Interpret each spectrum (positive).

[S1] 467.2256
[86.028,1]
[135.019,1] C6H8KO+
[169.999,1]
[425.078,1]
[467.225,100] precursor
What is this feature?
Ion C19H40KO10+, likely [M+K]+ of C19H40O10; structure open. Likely class: Organooxygen compounds. This ion alone may not settle the call. Confidence 0.90. Retention time: 156 s.

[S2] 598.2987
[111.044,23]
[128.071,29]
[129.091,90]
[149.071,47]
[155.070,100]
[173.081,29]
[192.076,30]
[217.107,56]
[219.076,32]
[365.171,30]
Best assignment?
No confident match or formula. Retention time: 292 s.

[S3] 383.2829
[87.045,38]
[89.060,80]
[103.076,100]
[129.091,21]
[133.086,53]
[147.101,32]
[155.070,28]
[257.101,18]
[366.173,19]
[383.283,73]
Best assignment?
By mass alone: 89.060 C4H9O2+, 87.045 C4H7O2+. Retention time: 188 s.

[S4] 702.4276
[89.060,47] C4H9O2+
[111.044,17] C6H7O2+
[133.086,28]
[155.070,100]
[156.073,14]
[173.081,61]
[217.107,32]
[261.133,37] C12H21O6+
[305.159,15] C14H25O7+
[702.426,57] precursor
Identity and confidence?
Ion formula probably C32H64NO15+. Confidence 0.55. Retention time: 222 s.

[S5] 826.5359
[89.060,10] C4H9O2+
[103.076,100] C5H11O2+
[104.079,5]
[117.091,5] C6H13O2+
[133.086,8]
[147.101,43] C7H15O3+
[219.076,7]
Identity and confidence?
Ion formula probably C37H80NO18+. Confidence 0.63. Retention time: 231 s.
Ranked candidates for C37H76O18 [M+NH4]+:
- CCOCCOCCOCCOCCOCCOCCOCCOCCOCCOCCOCCOCCOCCOCCOCCOCCOCCOC: 0.13
- none of these: 0.87

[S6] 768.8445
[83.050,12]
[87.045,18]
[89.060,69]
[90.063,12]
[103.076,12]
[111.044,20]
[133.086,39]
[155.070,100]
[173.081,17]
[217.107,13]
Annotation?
By mass alone: 89.060 C4H9O2+, 87.045 C4H7O2+. Retention time: 395 s.

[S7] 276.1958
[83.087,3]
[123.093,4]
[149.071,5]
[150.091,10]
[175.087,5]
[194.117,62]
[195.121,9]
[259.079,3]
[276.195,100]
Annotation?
Ion formula probably C15H27NNaO2+. This ion alone may not settle the call. Retention time: 156 s.

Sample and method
Organism: Homo sapiens
MS platform: Q Exactive
Study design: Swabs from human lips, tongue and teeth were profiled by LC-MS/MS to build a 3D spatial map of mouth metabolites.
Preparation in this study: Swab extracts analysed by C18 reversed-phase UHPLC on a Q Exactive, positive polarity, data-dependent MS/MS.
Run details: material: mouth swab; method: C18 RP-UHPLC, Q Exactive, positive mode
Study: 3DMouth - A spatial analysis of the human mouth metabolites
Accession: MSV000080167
